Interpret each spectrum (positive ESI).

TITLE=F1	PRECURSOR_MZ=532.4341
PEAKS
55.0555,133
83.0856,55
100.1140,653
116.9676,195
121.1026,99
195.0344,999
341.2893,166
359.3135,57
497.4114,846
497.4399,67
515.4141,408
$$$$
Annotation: Small ions: 121.1026 C9H13+, 83.0856 C6H11+, 55.0555 C4H7+. Eluted at 5.3 min.

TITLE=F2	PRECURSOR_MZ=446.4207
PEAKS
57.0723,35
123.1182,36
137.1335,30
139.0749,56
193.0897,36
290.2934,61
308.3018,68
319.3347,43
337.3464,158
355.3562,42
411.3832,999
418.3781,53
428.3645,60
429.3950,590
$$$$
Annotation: Losses from the precursor: NH3 to 429.3950. Main product ions: 429.3950 C26H53O4+, 411.3832 C26H51O3+, 337.3464 C23H45O+, 139.0749 C8H11O2+. Best ion formula, uncertain: C26H56NO4+. Estimated probability 0.78. Eluted at 6.0 min.

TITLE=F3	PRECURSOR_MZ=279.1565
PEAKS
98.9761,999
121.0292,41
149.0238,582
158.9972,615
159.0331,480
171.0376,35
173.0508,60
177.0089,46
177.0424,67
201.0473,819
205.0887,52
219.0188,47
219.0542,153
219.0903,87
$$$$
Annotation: Likely calcium adduct ion: CaC10H27N2O4+. Estimated probability 0.73. Eluted at 5.6 min.

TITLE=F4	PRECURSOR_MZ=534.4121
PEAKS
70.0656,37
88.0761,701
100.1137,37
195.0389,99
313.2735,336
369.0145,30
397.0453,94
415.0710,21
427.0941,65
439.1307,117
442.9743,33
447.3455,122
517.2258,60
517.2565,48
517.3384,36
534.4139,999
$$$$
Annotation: Small ions: 88.0761 C4H10NO+, 70.0656 C4H8N+. Candidate ion formulas, none certain: C32H56NO5+ (score 0.30, explains 43%). Eluted at 5.7 min.

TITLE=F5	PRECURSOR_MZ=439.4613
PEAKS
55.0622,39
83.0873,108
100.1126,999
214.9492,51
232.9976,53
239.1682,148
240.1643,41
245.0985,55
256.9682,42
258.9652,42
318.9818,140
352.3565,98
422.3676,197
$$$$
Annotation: Composition C28H59N2O+; not identified further. This scan alone may not settle the call. Estimated probability 0.95. Eluted at 5.5 min.

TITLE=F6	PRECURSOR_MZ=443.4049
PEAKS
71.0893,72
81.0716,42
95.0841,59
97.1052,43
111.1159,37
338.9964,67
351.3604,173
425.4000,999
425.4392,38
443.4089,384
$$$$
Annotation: Candidate ion formulas, none certain: C27H55O4+ (score 0.37, explains 50%). Eluted at 6.4 min.

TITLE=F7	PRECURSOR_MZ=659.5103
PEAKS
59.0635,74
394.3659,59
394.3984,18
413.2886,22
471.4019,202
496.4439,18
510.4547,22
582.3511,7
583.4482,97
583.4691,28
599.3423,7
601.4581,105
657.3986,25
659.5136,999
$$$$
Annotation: Candidate ion formulas, none certain: C36H72N2O6P+ (score 0.25, explains 71%). Eluted at 5.9 min.

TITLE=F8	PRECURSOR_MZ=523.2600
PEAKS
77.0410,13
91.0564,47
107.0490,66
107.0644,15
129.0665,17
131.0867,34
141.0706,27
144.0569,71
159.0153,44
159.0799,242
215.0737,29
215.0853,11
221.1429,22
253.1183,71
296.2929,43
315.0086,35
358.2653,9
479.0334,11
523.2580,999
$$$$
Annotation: Small ions: 141.0706 C11H9+, 131.0867 C10H11+. Eluted at 5.4 min.

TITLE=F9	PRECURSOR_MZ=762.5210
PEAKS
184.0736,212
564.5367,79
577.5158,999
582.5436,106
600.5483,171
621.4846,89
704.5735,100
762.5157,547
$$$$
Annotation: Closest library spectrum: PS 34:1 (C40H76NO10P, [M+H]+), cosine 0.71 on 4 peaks; too weak to name it. Eluted at 6.2 min.

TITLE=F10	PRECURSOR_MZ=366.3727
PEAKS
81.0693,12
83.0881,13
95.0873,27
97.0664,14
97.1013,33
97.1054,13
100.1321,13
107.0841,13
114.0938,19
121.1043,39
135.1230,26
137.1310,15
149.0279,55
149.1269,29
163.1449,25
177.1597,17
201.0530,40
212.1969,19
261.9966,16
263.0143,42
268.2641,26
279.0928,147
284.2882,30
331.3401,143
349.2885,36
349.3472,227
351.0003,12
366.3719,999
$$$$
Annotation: Losses from the precursor: NH3 to 349.3472. Fragment formulas: 349.3472 C24H45O+, 268.2641 C17H34NO+, 97.1013 C7H13+. Tentatively the lipid FA 24:1 amide (C24H47NO, [M+H]+). Eluted at 5.6 min.

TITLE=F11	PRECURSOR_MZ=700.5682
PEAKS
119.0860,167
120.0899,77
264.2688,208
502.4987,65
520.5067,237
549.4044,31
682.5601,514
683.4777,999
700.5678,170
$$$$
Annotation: Losses from the precursor: H2O to 682.5601, C6H12O6 to 520.5067. Composition C40H78NO8+; not identified further. Likely class: Sphingolipids. This scan alone may not settle the call. Estimated probability 0.93. Eluted at 6.2 min.

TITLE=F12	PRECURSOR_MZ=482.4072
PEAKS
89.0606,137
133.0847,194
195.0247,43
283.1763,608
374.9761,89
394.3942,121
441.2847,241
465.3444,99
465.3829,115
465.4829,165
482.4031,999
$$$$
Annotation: Losses from the precursor: NH3 to 465.3829. Best ion formula, uncertain: C25H56NO7+. This scan alone may not settle the call. Eluted at 5.5 min.

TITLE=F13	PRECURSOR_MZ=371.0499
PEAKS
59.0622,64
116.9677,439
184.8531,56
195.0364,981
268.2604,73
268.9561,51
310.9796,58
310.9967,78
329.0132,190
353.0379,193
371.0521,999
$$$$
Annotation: Reads as metal adduct ion. This scan alone may not settle the call. Estimated probability 0.69. Eluted at 7.1 min.

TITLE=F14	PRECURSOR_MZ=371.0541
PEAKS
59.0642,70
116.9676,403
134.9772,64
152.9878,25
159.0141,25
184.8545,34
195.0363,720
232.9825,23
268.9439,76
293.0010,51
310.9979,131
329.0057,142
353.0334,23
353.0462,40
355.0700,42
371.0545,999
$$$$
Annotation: Reads as metal adduct ion. Estimated probability 0.78. Eluted at 5.6 min.

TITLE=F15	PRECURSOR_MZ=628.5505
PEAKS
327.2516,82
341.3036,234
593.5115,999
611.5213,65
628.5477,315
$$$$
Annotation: Main product ions: 593.5115 C37H69O5+, 341.3036 C21H41O3+. Best ion formula, uncertain: C37H74NO6+. Eluted at 7.0 min.

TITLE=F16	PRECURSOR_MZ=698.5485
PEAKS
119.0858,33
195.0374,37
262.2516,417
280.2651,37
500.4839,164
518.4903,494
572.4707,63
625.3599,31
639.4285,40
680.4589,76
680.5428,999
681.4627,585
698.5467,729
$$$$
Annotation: Losses from the precursor: H2O to 680.5428, C6H12O6 to 518.4903. Eluted at 5.7 min.

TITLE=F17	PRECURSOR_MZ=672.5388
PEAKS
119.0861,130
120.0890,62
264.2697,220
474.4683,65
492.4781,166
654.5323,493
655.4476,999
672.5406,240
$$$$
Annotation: Losses from the precursor: H2O to 654.5323, C6H12O6 to 492.4781. Small ions: 119.0861 C9H11+. Eluted at 5.5 min.

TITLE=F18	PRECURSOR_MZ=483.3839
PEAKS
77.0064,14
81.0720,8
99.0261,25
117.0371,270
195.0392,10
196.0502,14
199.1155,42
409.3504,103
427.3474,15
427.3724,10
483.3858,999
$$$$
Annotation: Candidate ion formulas, none certain: C29H55O3S+ (score 0.09, explains 61%). Eluted at 5.8 min.

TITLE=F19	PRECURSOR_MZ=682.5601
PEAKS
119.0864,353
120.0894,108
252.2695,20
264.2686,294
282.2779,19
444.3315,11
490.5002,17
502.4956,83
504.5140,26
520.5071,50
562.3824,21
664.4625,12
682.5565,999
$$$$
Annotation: Losses from the precursor: C6H10O5 to 520.5071. Small ions: 119.0864 C9H11+. Eluted at 6.2 min.

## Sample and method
Organism: Mus musculus
Study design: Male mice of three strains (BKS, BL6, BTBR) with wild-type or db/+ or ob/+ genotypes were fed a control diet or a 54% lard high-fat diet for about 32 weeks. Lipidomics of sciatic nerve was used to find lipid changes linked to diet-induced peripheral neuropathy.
Material: sciatic nerve
Time: 36 weeks of age
Method: QTOF positive mode
Treatment: control diet
Genotype: db/+ heterozygote
Strain: BL6 (C57BL/6J)
Study: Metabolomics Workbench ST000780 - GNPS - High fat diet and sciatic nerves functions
